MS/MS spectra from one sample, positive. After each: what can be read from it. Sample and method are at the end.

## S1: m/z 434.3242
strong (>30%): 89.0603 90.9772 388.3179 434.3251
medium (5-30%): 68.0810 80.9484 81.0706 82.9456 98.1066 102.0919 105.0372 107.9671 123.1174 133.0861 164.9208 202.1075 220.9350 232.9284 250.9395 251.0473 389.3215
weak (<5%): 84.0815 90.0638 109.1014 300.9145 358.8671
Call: Small ions: 102.0919 C5H12NO+, 89.0603 C4H9O2+, 81.0706 C6H9+. Commonly read as 89.0603 (polyethylene glycol unit), though other structures fit. RT 5.0 min.

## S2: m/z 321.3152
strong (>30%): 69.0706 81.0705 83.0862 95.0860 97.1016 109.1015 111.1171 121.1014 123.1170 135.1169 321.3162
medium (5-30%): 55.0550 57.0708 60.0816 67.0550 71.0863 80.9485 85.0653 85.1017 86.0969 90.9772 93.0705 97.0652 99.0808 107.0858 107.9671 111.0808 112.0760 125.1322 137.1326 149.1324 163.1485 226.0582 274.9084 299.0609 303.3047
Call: Neutral losses: H2O to 303.3047. Small ions: 97.1016 C7H13+, 95.0860 C7H11+, 83.0862 C6H11+. RT 5.0 min.

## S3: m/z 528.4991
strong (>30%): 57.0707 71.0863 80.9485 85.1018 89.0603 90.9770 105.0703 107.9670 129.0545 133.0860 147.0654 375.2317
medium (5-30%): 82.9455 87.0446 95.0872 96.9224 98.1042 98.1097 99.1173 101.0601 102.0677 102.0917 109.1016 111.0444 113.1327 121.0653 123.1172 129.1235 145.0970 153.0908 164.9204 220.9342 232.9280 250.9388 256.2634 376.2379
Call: Ion formula C32H66NO4+; adduct and structure open. This ion alone may not settle the call. RT 5.0 min.

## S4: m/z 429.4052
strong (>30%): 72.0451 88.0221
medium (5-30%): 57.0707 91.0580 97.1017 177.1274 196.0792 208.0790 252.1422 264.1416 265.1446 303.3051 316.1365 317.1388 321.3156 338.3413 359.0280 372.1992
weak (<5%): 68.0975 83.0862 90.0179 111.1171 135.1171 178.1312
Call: Tentative composition C25H53N2O3+. A better scan would help confirm this. Some main peaks are unassigned, so the spectrum may be mixed. RT 5.0 min.

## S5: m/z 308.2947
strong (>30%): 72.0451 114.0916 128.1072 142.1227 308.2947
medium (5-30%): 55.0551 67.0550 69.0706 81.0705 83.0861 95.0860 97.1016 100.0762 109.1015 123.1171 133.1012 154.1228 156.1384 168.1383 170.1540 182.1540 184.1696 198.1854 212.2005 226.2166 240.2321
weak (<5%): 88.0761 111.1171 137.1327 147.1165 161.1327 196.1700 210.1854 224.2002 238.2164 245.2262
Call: Fragments: 128.1072 C7H14NO+, 114.0916 C6H12NO+, 72.0451 C3H6NO+. Tentatively the lipid FA 18:2 amide of dimethylamine (C20H37NO, [M+H]+). RT 5.0 min.

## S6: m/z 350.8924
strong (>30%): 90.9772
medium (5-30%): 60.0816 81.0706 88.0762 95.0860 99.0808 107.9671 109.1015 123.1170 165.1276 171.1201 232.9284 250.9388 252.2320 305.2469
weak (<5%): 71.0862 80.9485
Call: Reads as inorganic or metal-containing ion. A better scan would help confirm this. RT 5.0 min.

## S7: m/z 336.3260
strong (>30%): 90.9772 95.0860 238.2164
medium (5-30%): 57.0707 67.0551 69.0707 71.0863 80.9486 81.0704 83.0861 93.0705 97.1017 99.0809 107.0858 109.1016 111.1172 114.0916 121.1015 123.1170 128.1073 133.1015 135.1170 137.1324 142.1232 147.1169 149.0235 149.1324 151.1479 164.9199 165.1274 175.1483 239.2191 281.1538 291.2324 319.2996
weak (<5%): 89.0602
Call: Likely formula C22H41NO ([M+H]+, ion C22H42NO+). RT 5.1 min.

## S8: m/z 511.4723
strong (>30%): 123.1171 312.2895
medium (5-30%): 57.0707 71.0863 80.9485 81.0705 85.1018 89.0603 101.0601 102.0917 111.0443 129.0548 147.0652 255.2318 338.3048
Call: Ion formula C32H63O4+; adduct and structure open. Class: Fatty Acyls. A better scan would help confirm this. RT 5.1 min.

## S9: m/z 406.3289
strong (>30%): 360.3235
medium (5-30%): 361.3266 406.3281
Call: Ion formula C23H45NNaO3+; adduct and structure open. A better scan would help confirm this. RT 5.1 min.
Structure candidates for C23H45NO3 [M+Na]+, most likely first: 21% Serinolamide A, CCCCCCCCCCCCCC=CCCC(=O)N(C)C(CO)COC; 3% 11-(dodecanoylamino)undecanoic acid, CCCCCCCCCCCC(=O)NCCCCCCCCCCC(=O)O; 76% none of these

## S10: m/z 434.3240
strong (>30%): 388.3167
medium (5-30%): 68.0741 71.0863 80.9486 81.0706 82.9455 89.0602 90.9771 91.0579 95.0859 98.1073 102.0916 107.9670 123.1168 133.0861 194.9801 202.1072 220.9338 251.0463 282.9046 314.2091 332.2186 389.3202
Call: Small ions: 95.0859 C7H11+, 89.0602 C4H9O2+, 81.0706 C6H9+. Commonly read as 89.0602 (polyethylene glycol unit), though other structures fit. RT 5.2 min.

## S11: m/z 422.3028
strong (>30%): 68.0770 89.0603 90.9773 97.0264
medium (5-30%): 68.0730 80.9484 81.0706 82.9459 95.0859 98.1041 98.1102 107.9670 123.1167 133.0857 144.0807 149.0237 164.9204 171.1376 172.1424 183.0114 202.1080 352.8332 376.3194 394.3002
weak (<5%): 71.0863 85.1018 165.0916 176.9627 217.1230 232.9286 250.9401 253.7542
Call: Tentative composition C23H45KNO3+. This ion alone may not settle the call. Some main peaks are unassigned, so the spectrum may be mixed. RT 5.2 min.

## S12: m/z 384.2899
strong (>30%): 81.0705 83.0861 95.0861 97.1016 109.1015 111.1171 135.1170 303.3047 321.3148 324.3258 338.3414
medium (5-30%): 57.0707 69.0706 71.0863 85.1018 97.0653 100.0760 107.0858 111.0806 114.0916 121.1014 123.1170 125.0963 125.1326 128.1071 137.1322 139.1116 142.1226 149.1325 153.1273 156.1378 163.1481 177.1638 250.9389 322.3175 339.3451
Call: Small ions: 111.1171 C8H15+, 97.1016 C7H13+, 83.0861 C6H11+. RT 5.3 min.

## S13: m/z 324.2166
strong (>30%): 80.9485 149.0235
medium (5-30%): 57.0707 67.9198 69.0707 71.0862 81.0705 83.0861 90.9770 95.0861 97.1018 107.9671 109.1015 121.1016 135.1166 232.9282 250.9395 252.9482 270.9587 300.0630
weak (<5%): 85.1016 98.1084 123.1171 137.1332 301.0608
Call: Tentative composition C18H30NO4+. RT 5.3 min.

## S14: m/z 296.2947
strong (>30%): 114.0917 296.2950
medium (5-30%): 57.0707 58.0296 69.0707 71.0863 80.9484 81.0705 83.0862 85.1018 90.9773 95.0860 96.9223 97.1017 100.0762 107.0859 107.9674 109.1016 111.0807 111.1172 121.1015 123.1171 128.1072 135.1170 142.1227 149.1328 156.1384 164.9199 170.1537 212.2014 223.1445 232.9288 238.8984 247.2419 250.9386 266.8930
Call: Fragments: 128.1072 C7H14NO+, 114.0917 C6H12NO+, 97.1017 C7H13+, 83.0862 C6H11+. Likely formula C19H37NO ([M+H]+, ion C19H38NO+). RT 5.3 min.

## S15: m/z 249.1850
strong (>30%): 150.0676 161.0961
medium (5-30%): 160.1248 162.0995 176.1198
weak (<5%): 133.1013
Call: Likely formula C16H24O2 ([M+H]+, ion C16H25O2+). RT 5.3 min.

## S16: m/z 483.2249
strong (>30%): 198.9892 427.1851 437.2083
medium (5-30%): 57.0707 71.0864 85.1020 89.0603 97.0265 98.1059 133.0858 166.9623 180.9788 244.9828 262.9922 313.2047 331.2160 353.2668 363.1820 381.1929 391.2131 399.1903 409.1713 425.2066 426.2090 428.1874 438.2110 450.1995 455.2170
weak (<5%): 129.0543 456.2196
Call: Small ions: 89.0603 C4H9O2+, 85.1020 C6H13+, 57.0707 C4H9+. RT 5.4 min.

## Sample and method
Organism: Mus musculus
Instrument: Q Exactive Plus
Dose: 0
Material: cells
Treatment: untreated control
Strain: Neuro-2a
Title: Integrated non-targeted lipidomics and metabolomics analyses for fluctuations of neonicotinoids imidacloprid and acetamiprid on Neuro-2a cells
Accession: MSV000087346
